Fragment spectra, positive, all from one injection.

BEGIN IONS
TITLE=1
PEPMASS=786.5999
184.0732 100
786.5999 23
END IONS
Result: Tentative composition C44H85NO8P+. (p = 0.84). Observed at 451 s. Collision energy 23.
Peak assignments: 786.5999: C44H85NO8P+ (precursor); 184.0732: C5H15NO4P+

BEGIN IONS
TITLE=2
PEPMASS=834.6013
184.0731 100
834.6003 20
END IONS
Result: Ion C48H85NO8P+, likely [M+H]+ of C48H84NO8P; structure open. (p = 0.82). Observed at 451 s. Collision energy 23.
Peak assignments: 834.6003: C48H85NO8P+ (precursor); 184.0731: C5H15NO4P+

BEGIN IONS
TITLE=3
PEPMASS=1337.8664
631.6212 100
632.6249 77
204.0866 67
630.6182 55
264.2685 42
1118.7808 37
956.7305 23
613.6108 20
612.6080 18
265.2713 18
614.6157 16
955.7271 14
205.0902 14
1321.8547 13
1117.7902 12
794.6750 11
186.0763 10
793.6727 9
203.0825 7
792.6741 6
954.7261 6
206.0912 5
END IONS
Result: The ion is C68H125N2O23+. Some main peaks are unassigned, so the spectrum may be mixed. Observed at 453 s. Collision energy 23.

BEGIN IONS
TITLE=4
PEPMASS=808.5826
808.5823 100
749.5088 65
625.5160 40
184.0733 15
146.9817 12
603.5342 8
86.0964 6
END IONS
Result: The ion is C44H84NNaO8P+. (p = 0.95). Observed at 456 s. Collision energy 23.
Peak assignments: 808.5823: C44H84NNaO8P+ (precursor); 749.5088: C41H75NaO8P+; 603.5342: C39H71O4+; 146.9817: C2H5NaO4P+; 86.0964: C5H12N+

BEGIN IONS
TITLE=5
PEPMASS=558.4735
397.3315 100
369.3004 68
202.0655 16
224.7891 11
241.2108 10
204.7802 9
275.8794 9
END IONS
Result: Tentative composition C32H64NO6+. Observed at 459 s. Collision energy 23.
Peak assignments: 397.3315: C24H45O4+; 369.3004: C22H41O4+

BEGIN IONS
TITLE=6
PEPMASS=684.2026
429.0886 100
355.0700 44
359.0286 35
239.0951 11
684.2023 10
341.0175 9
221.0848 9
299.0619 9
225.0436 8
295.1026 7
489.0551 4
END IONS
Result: Reads as siloxane background ion. (p = 0.95). Observed at 460 s. Collision energy 23.

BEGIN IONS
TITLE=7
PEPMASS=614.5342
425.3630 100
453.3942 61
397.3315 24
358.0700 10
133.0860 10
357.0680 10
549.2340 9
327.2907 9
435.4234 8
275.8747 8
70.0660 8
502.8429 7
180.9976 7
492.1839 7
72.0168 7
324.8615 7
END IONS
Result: Ion C36H72NO6+, likely [M+NH4]+ of C36H68O6; structure open. This scan alone may not settle the call. (p = 0.93). Observed at 461 s. Collision energy 23.
Peak assignments: 453.3942: C28H53O4+; 425.3630: C26H49O4+; 397.3315: C24H45O4+

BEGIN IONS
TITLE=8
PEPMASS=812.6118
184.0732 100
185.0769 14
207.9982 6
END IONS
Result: Tentative composition C44H88NNaO8P+. This ion alone may not settle the call. (p = 0.81). Observed at 462 s. Collision energy 23.
Peak assignments: 207.9982: C3H8NNaO6P+

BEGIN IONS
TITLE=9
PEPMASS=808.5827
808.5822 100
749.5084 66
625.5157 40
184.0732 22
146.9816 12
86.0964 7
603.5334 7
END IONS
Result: Tentative composition C44H84NNaO8P+. (p = 0.77). Observed at 467 s. Collision energy 23.
Peak assignments: 808.5822: C44H84NNaO8P+ (precursor); 749.5084: C41H75NaO8P+; 146.9816: C2H5NaO4P+; 86.0964: C5H12N+

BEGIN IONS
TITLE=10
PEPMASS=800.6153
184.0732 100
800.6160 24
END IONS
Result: Ion C45H87NO8P+, likely [M+H]+ of C45H86NO8P; structure open. (p = 0.89). Observed at 467 s. Collision energy 23.
Peak assignments: 800.6160: C45H87NO8P+ (precursor); 184.0732: C5H15NO4P+

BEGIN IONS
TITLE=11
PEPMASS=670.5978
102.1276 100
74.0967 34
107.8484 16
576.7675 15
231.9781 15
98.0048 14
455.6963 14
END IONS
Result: Tentative composition C40H80NO6+. (p = 0.51). Observed at 467 s. Collision energy 23.
Peak assignments: 102.1276: C6H16N+; 74.0967: C4H12N+

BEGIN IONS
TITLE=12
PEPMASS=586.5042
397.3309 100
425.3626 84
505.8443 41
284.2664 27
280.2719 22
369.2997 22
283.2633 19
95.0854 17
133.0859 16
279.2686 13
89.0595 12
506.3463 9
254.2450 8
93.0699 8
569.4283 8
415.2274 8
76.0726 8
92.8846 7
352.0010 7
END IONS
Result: Ion C34H68NO6+, likely [M+NH4]+ of C34H64O6; structure open. Likely class: Glycerolipids. (p = 0.77). Observed at 467 s. Collision energy 23.
Peak assignments: 425.3626: C26H49O4+; 397.3309: C24H45O4+; 369.2997: C22H41O4+; 283.2633: C18H35O2+; 279.2686: C19H35O+; 95.0854: C7H11+; 93.0699: C7H9+

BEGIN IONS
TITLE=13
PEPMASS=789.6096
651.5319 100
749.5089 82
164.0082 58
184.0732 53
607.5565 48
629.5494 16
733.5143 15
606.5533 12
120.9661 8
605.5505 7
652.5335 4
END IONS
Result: Tentative composition C43H86N2O8P+. Observed at 468 s. Collision energy 23.
Peak assignments: 629.5494: C41H73O4+; 605.5505: C39H73O4+; 184.0732: C5H15NO4P+

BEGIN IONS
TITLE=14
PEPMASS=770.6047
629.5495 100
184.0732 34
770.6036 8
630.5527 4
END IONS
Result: Tentatively the lipid PC O-36:3 (C44H85NO7P, [M]+). (p = 0.54) The spectrum may be mixed. Observed at 469 s. Collision energy 23.
Peak assignments: 770.6036: C44H85NO7P+ (precursor); 629.5495: C41H73O4+; 184.0732: C5H15NO4P+

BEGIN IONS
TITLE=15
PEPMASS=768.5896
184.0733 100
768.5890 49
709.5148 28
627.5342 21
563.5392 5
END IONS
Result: Tentative composition C44H83NO7P+. This scan alone may not settle the call. (p = 0.82). Observed at 470 s. Collision energy 23.
Peak assignments: 768.5890: C44H83NO7P+ (precursor); 709.5148: C41H74O7P+; 627.5342: C41H71O4+; 563.5392: C37H71O3+; 184.0733: C5H15NO4P+

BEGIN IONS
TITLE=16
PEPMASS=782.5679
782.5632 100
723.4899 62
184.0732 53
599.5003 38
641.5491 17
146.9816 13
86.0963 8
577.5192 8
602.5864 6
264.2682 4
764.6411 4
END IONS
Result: The ion is C42H82NNaO8P+. Likely class: Glycerophospholipids. (p = 0.97). Observed at 472 s. Collision energy 23.
Peak assignments: 782.5632: C42H82NNaO8P+ (precursor); 641.5491: C40H74NaO4+; 602.5864: C40H76NO2+; 599.5003: C37H68NaO4+; 577.5192: C37H69O4+; 264.2682: C18H34N+; 146.9816: C2H5NaO4P+; 86.0963: C5H12N+

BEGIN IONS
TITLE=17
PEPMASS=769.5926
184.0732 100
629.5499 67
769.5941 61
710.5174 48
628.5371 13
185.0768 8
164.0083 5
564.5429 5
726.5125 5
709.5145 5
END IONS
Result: Probably PC O-36:4, C44H82NO7P, as [M+H]+. What was isolated is the M+1 isotope of that ion. (p = 0.75). Observed at 472 s. Collision energy 23.

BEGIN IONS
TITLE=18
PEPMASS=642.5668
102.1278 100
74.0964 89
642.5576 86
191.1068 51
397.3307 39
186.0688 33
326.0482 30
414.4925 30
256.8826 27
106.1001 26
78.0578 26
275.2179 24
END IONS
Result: Ranked ion formulas (unconfirmed): C38H76NO6+ (score 0.77, explains 47%). Assuming C38H76NO6+: main product ions: 397.3307 C24H45O4+, 191.1068 C12H15O2+. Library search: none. Observed at 473 s. Collision energy 23.

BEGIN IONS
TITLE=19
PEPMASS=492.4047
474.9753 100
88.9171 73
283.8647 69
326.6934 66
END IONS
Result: Tentative composition C30H54NO4+. This scan alone may not settle the call. Some main peaks are unassigned, so the spectrum may be mixed. Observed at 473 s. Collision energy 23.

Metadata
Source: Homo sapiens
Acquired on: Thermo Orbitrap Exploris 240
Sample: time: 72 hours post infection; strain: HFF-hTERT fibroblasts; treatment: HCMV infection (TB40/E-GFP); material: cultured fibroblast cells; chromatography: Reversed phase; Phenomenex Kinetex C18 (100 x 2.1mm,2.6um)
Study: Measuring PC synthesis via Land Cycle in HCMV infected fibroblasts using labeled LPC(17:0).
